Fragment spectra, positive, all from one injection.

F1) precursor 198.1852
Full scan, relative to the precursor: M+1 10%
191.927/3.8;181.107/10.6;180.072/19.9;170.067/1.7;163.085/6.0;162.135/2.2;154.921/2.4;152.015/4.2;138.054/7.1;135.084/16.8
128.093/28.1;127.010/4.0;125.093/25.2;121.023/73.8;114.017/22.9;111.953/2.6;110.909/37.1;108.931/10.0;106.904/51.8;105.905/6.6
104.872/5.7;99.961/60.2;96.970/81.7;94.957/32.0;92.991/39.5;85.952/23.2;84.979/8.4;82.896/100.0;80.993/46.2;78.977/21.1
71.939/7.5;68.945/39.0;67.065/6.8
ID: Tentative composition C12H24NO+. Some main peaks are unassigned, so the spectrum may be mixed. It comes off at 403 s. Energy setting: 35.

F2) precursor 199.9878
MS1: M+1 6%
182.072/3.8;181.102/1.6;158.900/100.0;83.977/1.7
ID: Reads as inorganic or metal-containing ion. (p = 0.65). It comes off at 411 s. Energy setting: 35.

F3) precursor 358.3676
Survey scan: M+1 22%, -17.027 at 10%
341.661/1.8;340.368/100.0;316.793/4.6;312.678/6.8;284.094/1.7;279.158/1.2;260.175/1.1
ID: Tentative composition C22H48NO2+. Some main peaks are unassigned, so the spectrum may be mixed. It comes off at 419 s. Energy setting: 35.

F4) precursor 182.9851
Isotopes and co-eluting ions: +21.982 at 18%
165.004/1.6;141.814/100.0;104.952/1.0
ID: Reads as inorganic or metal-containing ion. This scan alone may not settle the call. (p = 0.78). It comes off at 435 s. Energy setting: 35.

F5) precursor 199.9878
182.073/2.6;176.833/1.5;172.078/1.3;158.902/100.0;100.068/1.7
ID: Reads as inorganic or metal-containing ion. (p = 0.80). It comes off at 441 s. Energy setting: 35.

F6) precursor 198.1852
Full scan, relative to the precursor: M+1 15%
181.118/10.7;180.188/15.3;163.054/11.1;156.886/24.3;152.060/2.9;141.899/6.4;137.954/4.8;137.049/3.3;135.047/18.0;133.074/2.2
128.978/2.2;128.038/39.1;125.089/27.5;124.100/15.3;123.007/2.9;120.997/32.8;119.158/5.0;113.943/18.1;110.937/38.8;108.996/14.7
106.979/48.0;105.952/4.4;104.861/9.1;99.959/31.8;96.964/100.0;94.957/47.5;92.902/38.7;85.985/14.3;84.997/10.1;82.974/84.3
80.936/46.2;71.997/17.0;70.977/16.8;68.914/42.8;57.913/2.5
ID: Tentative composition C12H24NO+. Some main peaks are unassigned, so the spectrum may be mixed. It comes off at 467 s. Energy setting: 35.

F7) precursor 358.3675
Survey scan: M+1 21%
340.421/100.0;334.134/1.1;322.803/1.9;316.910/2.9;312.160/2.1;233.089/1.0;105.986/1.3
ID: Tentative composition C22H48NO2+. Some main peaks are unassigned, so the spectrum may be mixed. It comes off at 490 s. Energy setting: 35.

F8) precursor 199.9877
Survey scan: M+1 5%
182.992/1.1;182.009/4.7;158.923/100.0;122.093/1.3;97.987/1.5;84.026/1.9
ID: Reads as inorganic or metal-containing ion. This scan alone may not settle the call. (p = 0.78). It comes off at 496 s. Energy setting: 35.

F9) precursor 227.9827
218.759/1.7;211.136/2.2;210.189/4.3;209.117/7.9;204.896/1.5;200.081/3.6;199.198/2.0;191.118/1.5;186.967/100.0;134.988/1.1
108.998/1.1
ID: Reads as inorganic or metal-containing ion. This scan alone may not settle the call. (p = 0.78). It comes off at 502 s. Energy setting: 35.

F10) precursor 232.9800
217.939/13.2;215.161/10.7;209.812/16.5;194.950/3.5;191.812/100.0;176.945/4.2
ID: Reads as inorganic or metal-containing ion. This scan alone may not settle the call. (p = 0.78). It comes off at 509 s. Energy setting: 35.

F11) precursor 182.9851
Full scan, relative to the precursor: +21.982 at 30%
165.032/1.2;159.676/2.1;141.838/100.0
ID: Reads as inorganic or metal-containing ion. This scan alone may not settle the call. (p = 0.78). It comes off at 512 s. Energy setting: 35.

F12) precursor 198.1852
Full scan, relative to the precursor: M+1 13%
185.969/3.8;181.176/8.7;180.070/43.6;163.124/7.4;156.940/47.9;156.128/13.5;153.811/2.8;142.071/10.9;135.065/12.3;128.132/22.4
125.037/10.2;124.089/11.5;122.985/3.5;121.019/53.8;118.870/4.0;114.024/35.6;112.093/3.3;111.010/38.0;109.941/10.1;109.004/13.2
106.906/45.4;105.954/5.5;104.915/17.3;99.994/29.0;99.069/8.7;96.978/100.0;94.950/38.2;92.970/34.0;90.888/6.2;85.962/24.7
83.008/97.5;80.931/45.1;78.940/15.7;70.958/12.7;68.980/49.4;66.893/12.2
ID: Tentative composition C12H24NO+. Some main peaks are unassigned, so the spectrum may be mixed. It comes off at 512 s. Energy setting: 35.

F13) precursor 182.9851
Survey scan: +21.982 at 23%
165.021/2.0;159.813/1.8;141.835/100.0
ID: Reads as inorganic or metal-containing ion. This scan alone may not settle the call. (p = 0.78). It comes off at 515 s. Energy setting: 35.

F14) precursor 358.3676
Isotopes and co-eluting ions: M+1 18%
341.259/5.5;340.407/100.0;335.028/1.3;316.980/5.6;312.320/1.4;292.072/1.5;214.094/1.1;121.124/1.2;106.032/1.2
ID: Tentative composition C22H48NO2+. Some main peaks are unassigned, so the spectrum may be mixed. It comes off at 515 s. Energy setting: 35.

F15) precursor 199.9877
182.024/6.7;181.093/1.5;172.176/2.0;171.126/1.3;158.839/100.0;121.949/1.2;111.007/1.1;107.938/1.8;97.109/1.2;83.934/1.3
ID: Reads as inorganic or metal-containing ion. This scan alone may not settle the call. (p = 0.78). It comes off at 521 s. Energy setting: 35.

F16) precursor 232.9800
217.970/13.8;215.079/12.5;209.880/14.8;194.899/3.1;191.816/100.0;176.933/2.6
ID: Reads as inorganic or metal-containing ion. (p = 0.80). It comes off at 531 s. Energy setting: 35.

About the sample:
Mass spectrometer: LTQ-FT (Thermo Fisher Scientific)
Sample metadata: a blank or control run
Title: LC-MS analysis of parsley
